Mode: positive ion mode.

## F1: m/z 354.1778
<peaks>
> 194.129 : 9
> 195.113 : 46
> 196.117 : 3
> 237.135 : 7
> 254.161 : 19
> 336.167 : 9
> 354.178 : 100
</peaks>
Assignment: Neutral losses: H2O to 336.167. Formula: undetermined. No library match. tR 36 s.

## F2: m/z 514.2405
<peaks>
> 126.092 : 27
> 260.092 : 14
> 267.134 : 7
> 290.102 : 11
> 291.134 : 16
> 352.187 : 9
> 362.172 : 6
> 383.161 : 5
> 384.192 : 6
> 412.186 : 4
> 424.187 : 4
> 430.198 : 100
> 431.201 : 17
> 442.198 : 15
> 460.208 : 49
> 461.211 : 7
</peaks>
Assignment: Neutral losses: 3 H2O to 460.208. Low-mass fragments fit 126.092 C7H12NO+. Ranked ion formulas (unconfirmed): C23H36N3O10+, score 0.14. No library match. tR 39 s.

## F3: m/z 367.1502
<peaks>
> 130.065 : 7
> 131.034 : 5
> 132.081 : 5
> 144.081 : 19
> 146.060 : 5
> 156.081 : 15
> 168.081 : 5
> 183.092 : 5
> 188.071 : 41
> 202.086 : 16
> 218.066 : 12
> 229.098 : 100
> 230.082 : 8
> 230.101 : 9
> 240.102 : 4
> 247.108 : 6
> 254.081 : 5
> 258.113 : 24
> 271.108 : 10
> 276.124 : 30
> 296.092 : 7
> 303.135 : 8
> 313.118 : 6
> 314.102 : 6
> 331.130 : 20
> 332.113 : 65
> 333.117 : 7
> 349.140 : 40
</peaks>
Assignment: [M+H]+ of C17H22N2O7; probably 1-beta-D-Glucopyranosyl-L-tryptophan, NC(Cc1cn(C2OC(CO)C(O)C(O)C2O)c2ccccc12)C(=O)O or a near isomer. Confidence 0.84. tR 51 s.
Annotated peaks: 130.065 C9H8N+ | 131.034 C5H7O4+ | 132.081 C9H10N+ | 144.081 C10H10N+ | 146.060 C9H8NO+ | 156.081 C11H10N+ | 168.081 C12H10N+ | 183.092 C12H11N2+ | 188.071 C11H10NO2+ | 202.086 C12H12NO2+ | 218.066 C8H12NO6+ | 229.098 C13H13N2O2+ | 230.082 C13H12NO3+ | 240.102 C15H14NO2+ | 247.108 C13H15N2O3+ | 254.081 C15H12NO3+ | 258.113 C15H16NO3+ | 271.108 C15H15N2O3+ (loss of C2H8O4) | 276.124 C15H18NO4+ (loss of C2H5NO3) | 296.092 C17H14NO4+ (loss of H9NO3) | 303.135 C16H19N2O4+ (loss of CH2O2 + H2O) | 313.118 C17H17N2O4+ (loss of 3 H2O) | 314.102 C17H16NO5+ (loss of 2 H2O + NH3) | 331.130 C17H19N2O5+ (loss of 2 H2O) | 332.113 C17H18NO6+ (loss of H2O + NH3) | 349.140 C17H21N2O6+ (loss of H2O)
Structure candidates for C17H22N2O7 [M+H]+, most likely first: 0.30 Tryptophan 2-C-mannoside, NC(Cc1c(C2OC(CO)C(O)C(O)C2O)[nH]c2ccccc12)C(=O)O | 0.22 1-beta-D-Glucopyranosyl-L-tryptophan, NC(Cc1cn(C2OC(CO)C(O)C(O)C2O)c2ccccc12)C(=O)O | 0.03 O=C(O)C1Cc2c([nH]c3ccccc23)C(C(O)C(O)C(O)C(O)CO)N1 | 0.45 none of these

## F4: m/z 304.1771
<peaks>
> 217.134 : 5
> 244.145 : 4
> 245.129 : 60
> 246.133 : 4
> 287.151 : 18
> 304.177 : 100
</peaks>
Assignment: [M+H]+ of C15H21N5O2; probably N=C(N)NCCCC1NC(=O)C(Cc2ccccc2)NC1=O or a near isomer. Class: Carboxylic acids and derivatives. Confidence 0.74. tR 53 s.
Annotated peaks: 217.134 C13H17N2O+ (loss of C2H5N3O) | 244.145 C14H18N3O+ (loss of CH4N2O) | 245.129 C14H17N2O2+ (loss of CH5N3) | 287.151 C15H19N4O2+ (loss of NH3) | 304.177 precursor
Structure candidates for C15H21N5O2 [M+H]+, most likely first: 0.74 N=C(N)NCCCC1NC(=O)C(Cc2ccccc2)NC1=O | 0.26 none of these

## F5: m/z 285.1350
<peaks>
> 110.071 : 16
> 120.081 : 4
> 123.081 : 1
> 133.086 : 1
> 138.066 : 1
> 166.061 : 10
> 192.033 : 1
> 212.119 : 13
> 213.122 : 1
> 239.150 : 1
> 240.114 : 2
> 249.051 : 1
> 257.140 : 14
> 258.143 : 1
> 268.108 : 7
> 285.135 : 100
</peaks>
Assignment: [M+H]+ of C15H16N4O2; a weak lead is CYCLO(-HIS-PHE), O=C1NC(Cc2cnc[nH]2)C(=O)NC1Cc1ccccc1 or something close to it. Class: Carboxylic acids and derivatives. Confidence 0.64. tR 54 s.
Annotated peaks: 110.071 C5H8N3+ | 120.081 C8H10N+ | 123.081 C8H11O+ | 138.066 C6H8N3O+ | 166.061 C7H8N3O2+ | 212.119 C13H14N3+ (loss of C2H3NO2) | 240.114 C14H14N3O+ (loss of CH3NO) | 257.140 C14H17N4O+ (loss of CO) | 268.108 C15H14N3O2+ (loss of NH3) | 285.135 precursor
Structure candidates, most likely first: 0.64 CYCLO(-HIS-PHE), O=C1NC(Cc2cnc[nH]2)C(=O)NC1Cc1ccccc1 as [M+H]+ | 0.07 Phe-his, NC(Cc1ccccc1)C(=O)NC(Cc1cnc[nH]1)C(=O)O as [M+H-H2O]+ | 0.29 none of these

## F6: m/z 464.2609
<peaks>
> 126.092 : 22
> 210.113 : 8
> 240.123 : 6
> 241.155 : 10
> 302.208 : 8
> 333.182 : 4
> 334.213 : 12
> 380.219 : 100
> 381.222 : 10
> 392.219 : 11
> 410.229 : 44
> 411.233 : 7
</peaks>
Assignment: Likely formula C20H37N3O9 ([M+H]+, ion C20H38N3O9+). Confidence 0.82. tR 58 s.
Annotated peaks: 126.092 C7H12NO+ | 210.113 C11H16NO3+ | 240.123 C12H18NO4+ | 241.155 C12H21N2O3+ | 302.208 C14H28N3O4+ | 333.182 C18H25N2O4+ | 334.213 C18H28N3O3+ | 380.219 C19H30N3O5+ (loss of CH8O4) | 392.219 C20H30N3O5+ (loss of H8O4) | 410.229 C20H32N3O6+ (loss of 3 H2O)

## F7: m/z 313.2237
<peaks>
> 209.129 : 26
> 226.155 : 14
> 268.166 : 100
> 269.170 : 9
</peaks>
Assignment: Neutral losses: C2H7N to 268.166. Ranked ion formulas (unconfirmed): C15H29N4O3+, score 0.61. If right, neutral C15H28N4O3, [M+H]+. Under C15H29N4O3+: peaks explained: 268.166 C13H22N3O3+, 226.155 C11H20N3O2+, 209.129 C11H17N2O2+. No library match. tR 70 s.

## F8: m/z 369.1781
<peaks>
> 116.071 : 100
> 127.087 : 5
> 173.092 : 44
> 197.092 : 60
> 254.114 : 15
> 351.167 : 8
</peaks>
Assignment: Tentative composition C16H25N4O6+. Confidence 0.85. tR 85 s.
Annotated peaks: 116.071 C5H10NO2+ | 127.087 C6H11N2O+ | 173.092 C7H13N2O3+ | 197.092 C9H13N2O3+ | 254.114 C11H16N3O4+ | 351.167 C16H23N4O5+ (loss of H2O)

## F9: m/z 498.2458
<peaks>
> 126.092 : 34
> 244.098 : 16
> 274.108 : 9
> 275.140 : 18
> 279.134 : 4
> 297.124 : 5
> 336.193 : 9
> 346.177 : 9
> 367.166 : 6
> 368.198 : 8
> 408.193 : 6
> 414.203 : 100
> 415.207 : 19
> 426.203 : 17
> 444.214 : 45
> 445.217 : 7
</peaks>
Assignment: Neutral losses: 3 H2O to 444.214. Low-mass fragments fit 126.092 C7H12NO+. Formula: undetermined. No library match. tR 95 s.

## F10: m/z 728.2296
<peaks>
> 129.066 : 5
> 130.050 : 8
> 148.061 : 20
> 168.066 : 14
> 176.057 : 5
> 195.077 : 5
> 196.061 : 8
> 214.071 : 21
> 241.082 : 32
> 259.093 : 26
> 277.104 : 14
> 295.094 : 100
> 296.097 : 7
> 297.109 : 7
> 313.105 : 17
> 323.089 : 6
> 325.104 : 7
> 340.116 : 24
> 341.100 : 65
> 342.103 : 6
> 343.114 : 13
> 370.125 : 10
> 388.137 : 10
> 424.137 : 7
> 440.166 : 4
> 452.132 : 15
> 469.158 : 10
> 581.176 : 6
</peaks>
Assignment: Likely formula C30H33N9O13 ([M+H]+, ion C30H34N9O13+). This scan alone may not settle the call. Confidence 0.75. tR 98 s.
Annotated peaks: 129.066 C5H9N2O2+ | 130.050 C5H8NO3+ | 148.061 C5H10NO4+ | 168.066 C8H10NO3+ | 176.057 C7H6N5O+ | 195.077 C9H11N2O3+
Structure candidates for C30H33N9O13 [M+H]+, most likely first: 0.11 Nc1nc2ncc(CN(C=O)c3ccc(C(=O)NC(CCC(=O)NC(CCC(=O)NC(CCC(=O)O)C(=O)O)C(=O)O)C(=O)O)cc3)nc2c(=O)[nH]1 | 0.89 none of these

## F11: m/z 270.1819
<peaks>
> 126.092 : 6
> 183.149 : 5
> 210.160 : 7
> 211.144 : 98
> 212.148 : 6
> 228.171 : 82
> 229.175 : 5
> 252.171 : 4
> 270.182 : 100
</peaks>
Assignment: Likely formula C13H23N3O3 ([M+H]+, ion C13H24N3O3+). Class: Carboxylic acids and derivatives. Confidence 0.87. tR 102 s.
Annotated peaks: 126.092 C7H12NO+ | 183.149 C10H19N2O+ (loss of C3H5NO2) | 210.160 C11H20N3O+ (loss of C2H4O2) | 211.144 C11H19N2O2+ (loss of C2H5NO) | 228.171 C11H22N3O2+ (loss of C2H2O) | 252.171 C13H22N3O2+ (loss of H2O) | 270.182 precursor
Structure candidates for C13H23N3O3 [M+H]+, most likely first: 0.16 CC(=O)NCCCCC1NC(=O)C(C(C)C)NC1=O (in silico) | 0.84 none of these

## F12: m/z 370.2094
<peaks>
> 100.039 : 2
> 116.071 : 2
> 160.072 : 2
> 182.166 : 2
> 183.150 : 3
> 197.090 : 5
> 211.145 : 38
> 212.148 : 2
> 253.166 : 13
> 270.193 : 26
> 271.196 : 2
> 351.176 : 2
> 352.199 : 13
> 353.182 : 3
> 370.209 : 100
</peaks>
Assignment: Likely formula C16H27N5O5 ([M+H]+, ion C16H28N5O5+). Confidence 0.73. tR 103 s.
Annotated peaks: 100.039 C4H6NO2+ | 116.071 C5H10NO2+ | 160.072 C5H10N3O3+ | 182.166 C10H20N3+ | 183.150 C10H19N2O+ | 197.090 C7H11N5O2+• | 211.145 C11H19N2O2+ | 253.166 C12H21N4O2+ | 270.193 C12H24N5O2+ | 352.199 C16H26N5O4+ (loss of H2O) | 353.182 C16H25N4O5+ (loss of NH3) | 370.209 precursor

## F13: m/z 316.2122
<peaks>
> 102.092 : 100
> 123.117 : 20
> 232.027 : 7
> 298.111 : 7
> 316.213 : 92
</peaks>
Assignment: Likely formula C16H29NO5 ([M+H]+, ion C16H30NO5+). Confidence 0.88. tR 108 s.
Annotated peaks: 102.092 C5H12NO+ | 123.117 C9H15+ | 316.213 precursor
Structure candidates for C16H29NO5 [M+H]+, most likely first: 0.11 COC(=O)CCC(=O)OCCN1C(C)(C)CC(O)CC1(C)C | 0.03 CC1(C)CC(OC(=O)CCCC(=O)O)CC(C)(C)N1CCO (in silico) | 0.03 COC(=O)CCC(=O)OC1CC(C)(C)N(CCO)C(C)(C)C1 (in silico) | 0.83 none of these

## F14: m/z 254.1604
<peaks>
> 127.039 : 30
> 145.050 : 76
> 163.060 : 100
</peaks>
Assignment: Tentative composition C10H24NO6+. Much of the strong signal is not assigned to this ion. tR 110 s.

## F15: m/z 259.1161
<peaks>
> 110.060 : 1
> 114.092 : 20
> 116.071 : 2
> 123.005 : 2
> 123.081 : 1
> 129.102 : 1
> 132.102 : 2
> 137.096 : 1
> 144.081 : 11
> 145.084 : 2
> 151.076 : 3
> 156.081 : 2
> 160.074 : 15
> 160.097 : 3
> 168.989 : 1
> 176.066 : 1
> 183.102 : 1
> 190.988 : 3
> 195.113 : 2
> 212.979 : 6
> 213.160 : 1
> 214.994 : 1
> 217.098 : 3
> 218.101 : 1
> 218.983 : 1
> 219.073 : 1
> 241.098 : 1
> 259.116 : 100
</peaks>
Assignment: Tentative composition C10H20NaO6+. Another ion of the same compound would help confirm this. tR 110 s.

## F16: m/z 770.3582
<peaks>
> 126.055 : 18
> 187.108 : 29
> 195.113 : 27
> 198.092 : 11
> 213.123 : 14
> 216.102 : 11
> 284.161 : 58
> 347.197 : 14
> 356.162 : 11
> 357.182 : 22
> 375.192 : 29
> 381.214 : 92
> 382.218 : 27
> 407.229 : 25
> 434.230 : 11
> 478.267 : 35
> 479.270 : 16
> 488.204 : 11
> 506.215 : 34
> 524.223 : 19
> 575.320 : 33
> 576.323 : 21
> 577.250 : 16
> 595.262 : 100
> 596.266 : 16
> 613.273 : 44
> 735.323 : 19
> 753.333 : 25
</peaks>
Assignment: Neutral losses: NH3 to 753.333, H2O + NH3 to 735.323. Low-mass fragments fit 126.055 C6H8NO2+. Formula: undetermined. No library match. tR 113 s.

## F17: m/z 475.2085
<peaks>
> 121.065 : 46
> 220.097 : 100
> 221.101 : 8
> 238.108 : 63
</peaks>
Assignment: The ion at 238.108 would be the monomer if this is a proton-bound dimer. Low-mass fragments fit 121.065 C8H9O+. Ranked ion formulas (unconfirmed): C24H31N2O8+, score 0.26. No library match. tR 114 s.

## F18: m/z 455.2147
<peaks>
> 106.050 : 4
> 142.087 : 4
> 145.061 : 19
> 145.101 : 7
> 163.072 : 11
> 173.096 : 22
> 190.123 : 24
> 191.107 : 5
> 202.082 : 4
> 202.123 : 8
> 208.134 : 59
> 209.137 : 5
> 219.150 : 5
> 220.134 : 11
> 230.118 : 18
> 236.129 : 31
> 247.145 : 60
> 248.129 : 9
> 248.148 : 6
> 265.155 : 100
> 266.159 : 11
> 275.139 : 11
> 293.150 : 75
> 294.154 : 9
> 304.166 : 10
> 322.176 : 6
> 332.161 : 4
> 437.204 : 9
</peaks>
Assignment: Likely formula C20H30N4O8 ([M+H]+, ion C20H31N4O8+). Class: Carboxylic acids and derivatives. This scan alone may not settle the call. Confidence 0.85. tR 118 s.
Annotated peaks: 106.050 C3H8NO3+ | 142.087 C7H12NO2+ | 145.061 C5H9N2O3+ | 145.101 C11H13+ | 163.072 C5H11N2O4+ | 173.096 C12H13O+ | 190.123 C12H16NO+ | 191.107 C12H15O2+ | 202.082 C7H12N3O4+ | 202.123 C13H16NO+ | 208.134 C12H18NO2+ | 219.150 C13H19N2O+ | 220.134 C13H18NO2+ | 230.118 C14H16NO2+ | 236.129 C13H18NO3+ | 247.145 C14H19N2O2+ | 248.129 C14H18NO3+ | 265.155 C14H21N2O3+ | 275.139 C15H19N2O3+ | 293.150 C15H21N2O4+ | 304.166 C16H22N3O3+ | 322.176 C16H24N3O4+ | 332.161 C17H22N3O4+ | 437.204 C20H29N4O7+ (loss of H2O)
Structure candidates for C20H30N4O8 [M+H]+, most likely first: 0.15 CC(=O)N(O)CCCCC(NC(=O)C(CCCN)NC(=O)c1cccc(O)c1O)C(=O)O (in silico) | 0.85 none of these

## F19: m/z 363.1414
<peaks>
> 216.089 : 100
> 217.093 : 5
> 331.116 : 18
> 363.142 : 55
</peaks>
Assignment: Neutral losses: CH4O to 331.116. Formula: undetermined. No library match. tR 120 s.

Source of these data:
Organism or sample type: Streptomyces sp.
Mass spectrometer: Q Exactive
Study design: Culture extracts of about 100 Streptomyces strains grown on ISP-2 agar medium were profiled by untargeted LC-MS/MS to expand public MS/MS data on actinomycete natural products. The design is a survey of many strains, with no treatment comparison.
Medium: ISP-2 agar
Method: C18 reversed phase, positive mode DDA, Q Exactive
Material: culture extract
Extract: methanol
Time: 14 days
Project: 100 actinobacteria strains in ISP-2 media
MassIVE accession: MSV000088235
